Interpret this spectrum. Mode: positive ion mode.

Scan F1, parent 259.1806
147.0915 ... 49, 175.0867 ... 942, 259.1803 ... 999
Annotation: Likely formula C16H22N2O ([M+H]+, ion C16H23N2O+). Confidence 0.74. Retention 5.0 min.
Peak formulas, by exact mass: 147.0915 C9H11N2+ | 175.0867 C10H11N2O+ | 259.1803 C16H23N2O+ (precursor)

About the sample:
Source given for the study: environmental samples
Mass spectrometer: Q Exactive
Preparation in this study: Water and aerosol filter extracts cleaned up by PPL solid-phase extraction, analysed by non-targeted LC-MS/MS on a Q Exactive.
Material: aerosol filter extract
Dataset: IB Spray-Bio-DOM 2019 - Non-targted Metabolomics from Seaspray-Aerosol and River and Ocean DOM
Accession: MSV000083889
